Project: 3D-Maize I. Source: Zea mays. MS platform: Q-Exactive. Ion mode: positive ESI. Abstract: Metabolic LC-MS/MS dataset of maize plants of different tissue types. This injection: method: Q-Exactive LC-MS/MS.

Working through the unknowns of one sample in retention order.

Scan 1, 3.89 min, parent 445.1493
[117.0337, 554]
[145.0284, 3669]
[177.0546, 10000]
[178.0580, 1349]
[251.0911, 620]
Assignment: Tentatively Diferuloyl glycerol, COc1cc(C=CC(=O)OCC(O)COC(=O)C=Cc2ccc(O)c(OC)c2)ccc1O (C23H24O9, [M+H]+). Likely class: Cinnamic acids and derivatives. (p = 0.61).
Candidates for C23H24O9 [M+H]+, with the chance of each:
  Diferuloyl glycerol, COc1cc(C=CC(=O)OCC(O)COC(=O)C=Cc2ccc(O)c(OC)c2)ccc1O: 61%
  1,2-diferuloyl-glycerol, COc1cc(C=CC(=O)OCC(CO)OC(=O)C=Cc2ccc(O)c(OC)c2)ccc1O: 26%
  not listed: 13%
Fragment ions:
  117.0337 C8H5O+
  145.0284 C9H5O2+
  177.0546 C10H9O3+
  251.0911 C13H15O5+

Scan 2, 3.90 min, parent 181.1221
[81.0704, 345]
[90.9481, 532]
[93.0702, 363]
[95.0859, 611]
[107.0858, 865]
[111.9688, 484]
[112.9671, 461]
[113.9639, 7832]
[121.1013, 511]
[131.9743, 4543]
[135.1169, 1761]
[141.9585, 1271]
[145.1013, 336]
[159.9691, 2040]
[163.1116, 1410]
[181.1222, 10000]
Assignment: Ion formula C11H17O2+; adduct and structure open. A better scan would help confirm this. Much of the strong signal is not assigned to this ion.

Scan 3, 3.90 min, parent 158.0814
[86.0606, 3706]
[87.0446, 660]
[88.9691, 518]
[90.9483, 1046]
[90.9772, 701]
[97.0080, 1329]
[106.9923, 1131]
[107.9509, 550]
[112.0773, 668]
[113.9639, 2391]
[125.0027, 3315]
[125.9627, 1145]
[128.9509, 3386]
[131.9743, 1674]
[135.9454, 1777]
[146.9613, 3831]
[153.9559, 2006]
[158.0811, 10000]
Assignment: Tentative composition C7H12NO3+. Another ion of the same compound would help confirm this. Much of the strong signal is not assigned to this ion.

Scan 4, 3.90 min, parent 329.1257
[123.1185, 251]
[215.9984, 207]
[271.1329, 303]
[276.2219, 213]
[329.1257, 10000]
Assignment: Ion formula C19H18N2NaO2+; adduct and structure open. Another ion of the same compound would help confirm this.

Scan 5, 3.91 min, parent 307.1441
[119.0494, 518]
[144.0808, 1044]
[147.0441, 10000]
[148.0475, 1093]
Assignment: Tentatively O=C(C=Cc1ccc(O)cc1)NCCc1c[nH]c2ccccc12 (C19H18N2O2, [M+H]+). Likely class: Indoles and derivatives. (p = 0.57).
Candidates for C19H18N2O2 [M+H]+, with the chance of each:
  O=C(C=Cc1ccc(O)cc1)NCCc1c[nH]c2ccccc12: 57%
  O=C(C=Cc1ccc(O)cc1)NCCc1cc2ccccc2[nH]1: 3%
  not listed: 40%
Fragment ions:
  119.0494 C8H7O+
  144.0808 C10H10N+
  147.0441 C9H7O2+

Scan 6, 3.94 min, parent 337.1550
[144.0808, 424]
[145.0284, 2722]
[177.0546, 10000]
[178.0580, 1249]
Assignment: Likely COc1cc(C=CC(=O)NCCc2c[nH]c3ccccc23)ccc1O (C20H20N2O3, [M+H]+). (p = 0.76).
Candidates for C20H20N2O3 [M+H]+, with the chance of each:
  COc1cc(C=CC(=O)NCCc2c[nH]c3ccccc23)ccc1O: 76%
  not listed: 24%
Fragment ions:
  144.0808 C10H10N+ (*CCc1c[nH]c2ccccc12)
  145.0284 C9H5O2+
  177.0546 C10H9O3+ feruloyl acylium

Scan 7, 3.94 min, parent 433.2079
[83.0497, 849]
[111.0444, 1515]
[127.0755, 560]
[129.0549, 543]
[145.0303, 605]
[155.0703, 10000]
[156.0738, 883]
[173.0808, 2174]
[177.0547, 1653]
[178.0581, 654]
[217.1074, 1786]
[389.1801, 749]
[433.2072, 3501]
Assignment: Tentatively 1,4,7,14,17,20-hexaoxacyclohexacosane-8,13,21,26-tetrone, O=C1CCCCC(=O)OCCOCCOC(=O)CCCCC(=O)OCCOCCO1 (C20H32O10, [M+H]+). Likely class: Carboxylic acids and derivatives. (p = 0.66).
Candidates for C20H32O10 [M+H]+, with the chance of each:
  1,4,7,14,17,20-hexaoxacyclohexacosane-8,13,21,26-tetrone, O=C1CCCCC(=O)OCCOCCOC(=O)CCCCC(=O)OCCOCCO1: 66%
  not listed: 34%
Fragment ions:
  83.0497 C5H7O+
  111.0444 C6H7O2+
  127.0755 C7H11O2+
  129.0549 C6H9O3+
  155.0703 C8H11O3+
  173.0808 C8H13O4+
  177.0547 C10H9O3+
  217.1074 C10H17O5+
  389.1801 C18H29O9+ (loss of C2H4O)
  433.2072 C20H33O10+ (precursor)

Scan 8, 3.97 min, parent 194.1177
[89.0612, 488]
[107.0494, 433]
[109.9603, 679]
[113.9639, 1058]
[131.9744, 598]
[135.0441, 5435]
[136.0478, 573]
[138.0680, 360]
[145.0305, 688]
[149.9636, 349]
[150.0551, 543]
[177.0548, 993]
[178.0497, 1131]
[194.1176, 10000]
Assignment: Tentative composition C11H16NO2+.

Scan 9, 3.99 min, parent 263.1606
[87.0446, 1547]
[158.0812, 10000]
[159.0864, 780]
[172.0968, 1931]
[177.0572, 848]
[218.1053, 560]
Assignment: Tentative composition C11H23N2O5+. (p = 0.80).
Candidates, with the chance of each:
  NCCOCCOCCNC(=O)CCCC(=O)O as [M+H]+: 6%
  2-(butanoylamino)-5-ethoxy-5-oxopentanoic acid, CCCC(=O)NC(CCC(=O)OCC)C(=O)O as [M+NH4]+: 6%
  not listed: 88%
Fragment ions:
  87.0446 C4H7O2+
  158.0812 C7H12NO3+
  172.0968 C8H14NO3+ (loss of C3H9NO2)

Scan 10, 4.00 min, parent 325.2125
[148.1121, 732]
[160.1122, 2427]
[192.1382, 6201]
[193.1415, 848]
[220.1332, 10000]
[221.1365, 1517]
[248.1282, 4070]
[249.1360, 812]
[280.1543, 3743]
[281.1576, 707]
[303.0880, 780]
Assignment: Likely formula C17H25NO4 ([M+NH4]+, ion C17H29N2O4+). (p = 0.72).
Candidates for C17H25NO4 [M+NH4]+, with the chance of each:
  COCC(=O)N(c1c(C)cccc1C)C(C)C(=O)OC(C)C: 34%
  not listed: 66%
Fragment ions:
  148.1121 C10H14N+
  160.1122 C11H14N+
  192.1382 C12H18NO+
  220.1332 C13H18NO2+
  248.1282 C14H18NO3+ (loss of C3H11NO)
  280.1543 C15H22NO4+ (loss of C2H7N)

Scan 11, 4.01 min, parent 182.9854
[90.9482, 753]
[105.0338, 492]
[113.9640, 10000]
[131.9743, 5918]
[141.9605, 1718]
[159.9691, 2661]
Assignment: Likely inorganic or metal-containing ion. (p = 0.80)

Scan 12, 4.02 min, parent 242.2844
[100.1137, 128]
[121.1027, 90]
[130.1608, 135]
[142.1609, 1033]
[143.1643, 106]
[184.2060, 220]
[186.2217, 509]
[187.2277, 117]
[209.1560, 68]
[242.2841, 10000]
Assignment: Ion formula C16H36N+; adduct and structure open. A better scan would help confirm this.

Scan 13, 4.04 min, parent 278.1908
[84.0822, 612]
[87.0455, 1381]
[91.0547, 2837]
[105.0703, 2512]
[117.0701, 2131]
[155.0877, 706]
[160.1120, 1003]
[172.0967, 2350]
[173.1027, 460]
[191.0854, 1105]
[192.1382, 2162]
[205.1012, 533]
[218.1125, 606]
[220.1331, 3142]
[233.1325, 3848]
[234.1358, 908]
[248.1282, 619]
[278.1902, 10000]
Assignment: Ion formula C20H24N+; adduct and structure open. Likely class: Dibenzocycloheptenes. A better scan would help confirm this. (p = 0.97).
Fragment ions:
  91.0547 C7H7+
  105.0703 C8H9+
  117.0701 C9H9+
  160.1120 C11H14N+
  191.0854 C15H11+ (loss of C5H13N)
  205.1012 C16H13+ (loss of C4H11N)
  233.1325 C18H17+ (loss of C2H7N)
  278.1902 C20H24N+ (precursor)

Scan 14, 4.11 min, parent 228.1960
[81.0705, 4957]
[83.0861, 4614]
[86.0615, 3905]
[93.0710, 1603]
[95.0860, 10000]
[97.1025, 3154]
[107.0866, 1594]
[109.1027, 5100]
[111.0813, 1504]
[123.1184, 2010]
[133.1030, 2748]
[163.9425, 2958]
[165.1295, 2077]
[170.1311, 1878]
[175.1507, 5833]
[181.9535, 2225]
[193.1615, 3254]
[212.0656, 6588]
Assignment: Ion formula C13H26NO2+; adduct and structure open.

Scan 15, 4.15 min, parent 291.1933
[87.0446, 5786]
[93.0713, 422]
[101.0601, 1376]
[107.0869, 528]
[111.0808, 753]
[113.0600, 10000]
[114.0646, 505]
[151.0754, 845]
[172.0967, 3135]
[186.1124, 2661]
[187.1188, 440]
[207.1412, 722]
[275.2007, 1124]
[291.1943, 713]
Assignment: Tentative composition C18H27O3+. (p = 0.80).
Fragment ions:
  87.0446 C4H7O2+
  101.0601 C5H9O2+
  111.0808 C7H11O+
  113.0600 C6H9O2+
  151.0754 C9H11O2+
  291.1943 C18H27O3+ (precursor)

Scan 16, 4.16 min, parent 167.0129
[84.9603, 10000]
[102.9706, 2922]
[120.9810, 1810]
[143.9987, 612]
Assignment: Likely inorganic or metal-containing ion. (p = 0.80)

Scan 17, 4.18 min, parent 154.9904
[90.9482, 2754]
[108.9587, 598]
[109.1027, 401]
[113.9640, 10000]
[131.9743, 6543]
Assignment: Likely inorganic or metal-containing ion. (p = 0.80)

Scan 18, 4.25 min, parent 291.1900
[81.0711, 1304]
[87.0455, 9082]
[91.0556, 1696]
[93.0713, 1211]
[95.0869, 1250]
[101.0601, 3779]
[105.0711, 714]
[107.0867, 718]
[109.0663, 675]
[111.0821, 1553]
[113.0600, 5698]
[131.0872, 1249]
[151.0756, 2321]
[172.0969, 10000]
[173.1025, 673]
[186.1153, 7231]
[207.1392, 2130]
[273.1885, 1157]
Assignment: Low-mass fragments fit 113.0600 C6H9O2+, 101.0601 C5H9O2+. No confident formula. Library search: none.

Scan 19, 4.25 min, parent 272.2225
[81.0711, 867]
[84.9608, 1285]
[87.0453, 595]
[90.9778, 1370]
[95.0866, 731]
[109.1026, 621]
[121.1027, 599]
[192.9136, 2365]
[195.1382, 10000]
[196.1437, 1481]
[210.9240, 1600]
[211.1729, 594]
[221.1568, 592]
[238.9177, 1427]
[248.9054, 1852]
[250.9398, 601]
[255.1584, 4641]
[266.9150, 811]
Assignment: Ion formula C15H30NO3+; adduct and structure open. Much of the strong signal is not assigned to this ion.

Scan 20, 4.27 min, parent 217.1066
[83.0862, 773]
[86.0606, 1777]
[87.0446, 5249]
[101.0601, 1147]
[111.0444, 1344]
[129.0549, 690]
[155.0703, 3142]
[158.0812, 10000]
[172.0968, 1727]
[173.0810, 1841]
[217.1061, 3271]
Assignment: Tentatively Azimexon, CC(C)(N1CC1C#N)N1CC1C(N)=O (C9H14N4O, [M+Na]+). The call may need more than this one scan. (p = 0.54).
Candidates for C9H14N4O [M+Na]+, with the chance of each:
  Azimexon, CC(C)(N1CC1C#N)N1CC1C(N)=O: 54%
  not listed: 46%
Fragment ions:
  83.0862 C6H11+
  86.0606 C4H8NO+
  158.0812 C8H11N2Na+•
  173.0810 C7H10N4Na+ (loss of C2H4O)
  217.1061 C9H14N4NaO+ (precursor)

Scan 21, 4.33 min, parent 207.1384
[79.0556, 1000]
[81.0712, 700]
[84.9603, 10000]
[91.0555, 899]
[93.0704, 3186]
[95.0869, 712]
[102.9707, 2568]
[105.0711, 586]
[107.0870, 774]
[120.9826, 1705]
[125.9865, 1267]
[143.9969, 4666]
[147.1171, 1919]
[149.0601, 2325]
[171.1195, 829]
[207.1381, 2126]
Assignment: Ion formula C13H19O2+; adduct and structure open. A better scan would help confirm this. Much of the strong signal is not assigned to this ion.

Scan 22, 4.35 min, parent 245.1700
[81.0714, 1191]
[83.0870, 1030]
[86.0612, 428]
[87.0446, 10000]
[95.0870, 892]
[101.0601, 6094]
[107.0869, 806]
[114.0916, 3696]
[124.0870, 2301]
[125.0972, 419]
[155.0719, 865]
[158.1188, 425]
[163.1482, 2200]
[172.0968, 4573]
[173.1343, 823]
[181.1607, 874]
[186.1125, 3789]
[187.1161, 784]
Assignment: No confident formula. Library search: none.

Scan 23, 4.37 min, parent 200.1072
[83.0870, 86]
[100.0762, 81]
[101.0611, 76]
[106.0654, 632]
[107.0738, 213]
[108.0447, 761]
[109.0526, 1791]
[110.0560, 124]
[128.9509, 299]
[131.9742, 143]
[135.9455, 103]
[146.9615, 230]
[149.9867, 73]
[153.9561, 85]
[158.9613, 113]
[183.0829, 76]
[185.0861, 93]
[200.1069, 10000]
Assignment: Likely formula C13H13NO ([M+H]+, ion C13H14NO+). Likely class: Benzene and substituted derivatives. (p = 0.99).
Candidates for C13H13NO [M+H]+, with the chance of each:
  p-(p-Toluidino)phenol, Cc1ccc(Nc2ccc(O)cc2)cc1: 16%
  4-(2-methylanilino)phenol, Cc1ccccc1Nc1ccc(O)cc1: 3%
  not listed: 81%
Fragment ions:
  100.0762 C5H10NO+
  106.0654 C7H8N+ (loss of C6H6O)
  107.0738 C7H9N+•
  108.0447 C6H6NO+ (loss of C7H8)
  109.0526 C6H7NO+•
  200.1069 C13H14NO+ (precursor)

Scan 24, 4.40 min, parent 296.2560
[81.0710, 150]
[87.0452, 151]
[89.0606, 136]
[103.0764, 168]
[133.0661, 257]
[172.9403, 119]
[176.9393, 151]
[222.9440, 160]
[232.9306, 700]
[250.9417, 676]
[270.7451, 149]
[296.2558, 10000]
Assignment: Tentative composition C16H35NNaO2+. Another ion of the same compound would help confirm this.

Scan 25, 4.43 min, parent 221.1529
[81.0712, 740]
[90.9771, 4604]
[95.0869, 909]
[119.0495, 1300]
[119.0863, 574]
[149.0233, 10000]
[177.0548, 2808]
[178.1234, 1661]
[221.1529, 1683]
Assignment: Ion formula C14H21O2+; adduct and structure open. A better scan would help confirm this. Much of the strong signal is not assigned to this ion.
